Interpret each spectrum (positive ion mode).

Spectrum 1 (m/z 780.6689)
m/z 737.547: 2, 656.636: 6 [C44H82NO2+], 655.675: 10 [C46H87O+], 618.609: 29 [C45H78+•], 602.592: 16, 600.590: 100 [C37H78NO4+], 588.633: 5, 354.393: 2, 250.302: 6
Interpretation: Likely formula C47H91NO8 ([M+H-H2O]+, ion C47H90NO7+). Likely class: Sphingolipids. A better scan would help confirm this. Estimated probability 0.92. RT 23.9 min.

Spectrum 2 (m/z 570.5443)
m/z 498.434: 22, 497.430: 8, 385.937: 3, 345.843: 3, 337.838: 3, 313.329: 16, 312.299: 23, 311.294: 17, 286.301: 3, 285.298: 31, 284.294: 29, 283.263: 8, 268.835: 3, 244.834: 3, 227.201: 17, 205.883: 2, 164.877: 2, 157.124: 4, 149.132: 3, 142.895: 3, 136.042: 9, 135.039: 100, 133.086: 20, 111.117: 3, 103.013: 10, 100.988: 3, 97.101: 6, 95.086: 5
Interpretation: Tentative composition C35H72NO4+. RT 25.0 min.

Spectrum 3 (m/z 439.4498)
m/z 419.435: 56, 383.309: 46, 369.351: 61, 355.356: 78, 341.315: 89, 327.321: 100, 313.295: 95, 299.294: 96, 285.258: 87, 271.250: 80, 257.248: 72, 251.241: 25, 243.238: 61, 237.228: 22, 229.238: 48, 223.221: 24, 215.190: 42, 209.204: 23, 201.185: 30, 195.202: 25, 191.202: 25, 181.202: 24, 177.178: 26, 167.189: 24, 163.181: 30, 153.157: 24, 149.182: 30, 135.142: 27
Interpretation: The ion is C29H59O2+. A better scan would help confirm this. Some main peaks are unassigned, so the spectrum may be mixed. RT 24.6 min.

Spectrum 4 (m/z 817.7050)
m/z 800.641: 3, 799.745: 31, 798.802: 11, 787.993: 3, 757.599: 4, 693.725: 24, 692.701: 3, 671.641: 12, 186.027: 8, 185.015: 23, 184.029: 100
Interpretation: The ion is C47H96N2O6P+. What was isolated is the M+2 isotope of that ion. RT 23.9 min.

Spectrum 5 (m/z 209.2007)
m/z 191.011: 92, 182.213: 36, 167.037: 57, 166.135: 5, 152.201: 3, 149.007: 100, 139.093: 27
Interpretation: The ion is C13H25N2+. A better scan would help confirm this. Some main peaks are unassigned, so the spectrum may be mixed. RT 24.9 min.

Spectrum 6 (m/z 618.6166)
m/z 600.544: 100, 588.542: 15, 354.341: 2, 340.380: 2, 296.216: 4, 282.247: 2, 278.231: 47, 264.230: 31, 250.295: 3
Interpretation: The ion is C41H80NO2+. A better scan would help confirm this. Some main peaks are unassigned, so the spectrum may be mixed. RT 24.7 min.

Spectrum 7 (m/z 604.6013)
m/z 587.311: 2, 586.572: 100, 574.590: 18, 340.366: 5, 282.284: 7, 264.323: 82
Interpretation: Likely inorganic or metal-containing ion. Estimated probability 0.80. RT 24.3 min.

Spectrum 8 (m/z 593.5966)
m/z 593.599: 2 [C38H77N2O2+ precursor], 328.340: 8, 327.337: 49 [C20H43N2O+], 311.314: 15, 310.310: 100 [C20H40NO+], 309.327: 27 [C20H41N2+]
Interpretation: Likely CCCCCCCCCCCCCCCCCC(=O)NCCNC(=O)CCCCCCCCCCCCCCCCC or a close isomer (C38H76N2O2, [M+H]+). Likely class: Fatty Acyls. Estimated probability 0.75. RT 23.8 min.
Structure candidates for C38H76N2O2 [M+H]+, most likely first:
  CCCCCCCCCCCCCCCCCC(=O)NCCNC(=O)CCCCCCCCCCCCCCCCC 0.75
  not listed 0.25

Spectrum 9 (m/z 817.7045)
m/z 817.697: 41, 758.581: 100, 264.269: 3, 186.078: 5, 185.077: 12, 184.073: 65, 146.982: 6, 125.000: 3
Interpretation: Tentative composition C47H96N2O6P+. What was isolated is the M+2 isotope of that ion. RT 24.2 min.

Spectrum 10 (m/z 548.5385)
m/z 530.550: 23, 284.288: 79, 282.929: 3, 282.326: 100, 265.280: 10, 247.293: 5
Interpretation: The ion is C36H70NO2+. A better scan would help confirm this. Some main peaks are unassigned, so the spectrum may be mixed. RT 24.5 min.

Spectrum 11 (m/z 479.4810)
m/z 479.483: 97 [C32H63O2+ precursor], 426.439: 29, 425.436: 100 [C28H57O2+ (C4H6 lost)], 271.264: 7 [C17H35O2+], 257.248: 7 [C16H33O2+], 243.232: 7 [C15H31O2+], 229.216: 7 [C14H29O2+], 191.180: 7 [C14H23+], 181.159: 9 [C12H21O+], 177.164: 10 [C13H21+], 167.143: 12 [C11H19O+], 163.148: 13 [C12H19+], 153.128: 15 [C10H17O+], 149.133: 18 [C11H17+], 139.112: 18 [C9H15O+], 137.133: 15 [C10H17+], 135.117: 19 [C10H15+], 125.133: 9 [C9H17+], 125.096: 14 [C8H13O+], 123.117: 30 [C9H15+], 121.101: 13 [C9H13+], 117.091: 7 [C6H13O2+], 111.117: 25 [C8H15+], 109.101: 48 [C8H13+], 107.086: 7 [C8H11+], 103.075: 14 [C5H11O2+], 97.101: 44 [C7H13+], 95.085: 66 [C7H11+]
Interpretation: Tentative composition C32H63O2+. Estimated probability 0.58. RT 24.0 min.

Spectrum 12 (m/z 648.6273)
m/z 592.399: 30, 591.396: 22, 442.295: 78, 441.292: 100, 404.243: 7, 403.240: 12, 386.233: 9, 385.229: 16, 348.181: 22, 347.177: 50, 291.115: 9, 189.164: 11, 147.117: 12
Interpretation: The ion is C42H82NO3+. A better scan would help confirm this. RT 24.4 min.

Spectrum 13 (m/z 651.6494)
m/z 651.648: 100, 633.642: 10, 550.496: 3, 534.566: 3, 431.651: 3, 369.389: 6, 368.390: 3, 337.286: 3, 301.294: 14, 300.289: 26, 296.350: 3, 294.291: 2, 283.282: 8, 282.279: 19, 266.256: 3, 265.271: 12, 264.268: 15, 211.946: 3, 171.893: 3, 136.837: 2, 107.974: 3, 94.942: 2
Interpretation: Likely inorganic or metal-containing ion. A better scan would help confirm this. Estimated probability 0.78. RT 23.8 min.

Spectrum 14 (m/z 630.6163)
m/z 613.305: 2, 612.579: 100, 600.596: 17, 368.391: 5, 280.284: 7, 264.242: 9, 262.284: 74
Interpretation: The ion is C42H80NO2+. A better scan would help confirm this. RT 24.4 min.

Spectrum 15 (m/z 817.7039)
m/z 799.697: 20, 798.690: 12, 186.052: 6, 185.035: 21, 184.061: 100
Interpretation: Tentative composition C47H96N2O6P+. What was isolated is the M+2 isotope of that ion. RT 24.1 min.

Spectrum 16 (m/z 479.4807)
m/z 479.482: 100 [C32H63O2+ precursor], 425.436: 63 [C28H57O2+ (C4H6 lost)], 405.409: 3 [C28H53O+ (C4H10O lost)], 271.263: 2, 257.248: 3 [C16H33O2+], 243.232: 2, 209.190: 3 [C14H25O+], 195.174: 3 [C13H23O+], 191.180: 2, 181.159: 3 [C12H21O+], 177.164: 3 [C13H21+], 167.143: 4 [C11H19O+], 163.148: 5 [C12H19+], 153.127: 6 [C10H17O+], 151.148: 3 [C11H19+], 149.133: 6 [C11H17+], 139.112: 5 [C9H15O+], 137.133: 5 [C10H17+], 135.117: 6 [C10H15+], 125.132: 4 [C9H17+], 125.096: 4 [C8H13O+], 123.117: 10 [C9H15+], 121.101: 4 [C9H13+], 111.117: 9 [C8H15+], 109.101: 17 [C8H13+], 103.075: 4 [C5H11O2+], 97.101: 16 [C7H13+], 95.085: 20 [C7H11+]
Interpretation: Tentative composition C32H63O2+. Estimated probability 0.58. RT 24.2 min.

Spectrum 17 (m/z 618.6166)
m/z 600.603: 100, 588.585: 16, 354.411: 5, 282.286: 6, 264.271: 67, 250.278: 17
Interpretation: The ion is C41H80NO2+. A better scan would help confirm this. RT 24.8 min.

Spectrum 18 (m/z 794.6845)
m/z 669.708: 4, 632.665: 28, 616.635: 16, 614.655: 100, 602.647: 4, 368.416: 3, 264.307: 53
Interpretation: The ion is C48H92NO7+. A better scan would help confirm this. RT 24.3 min.

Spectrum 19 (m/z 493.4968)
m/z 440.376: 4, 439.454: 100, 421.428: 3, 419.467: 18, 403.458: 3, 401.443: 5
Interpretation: Tentative composition C33H65O2+. A better scan would help confirm this. RT 24.6 min.

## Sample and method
Species: Homo sapiens
Preparation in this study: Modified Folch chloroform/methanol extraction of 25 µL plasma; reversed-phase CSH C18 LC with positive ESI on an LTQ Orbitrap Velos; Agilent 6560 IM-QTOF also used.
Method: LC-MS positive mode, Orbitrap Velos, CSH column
Material: plasma
Extract: modified Folch chloroform/methanol
Dataset: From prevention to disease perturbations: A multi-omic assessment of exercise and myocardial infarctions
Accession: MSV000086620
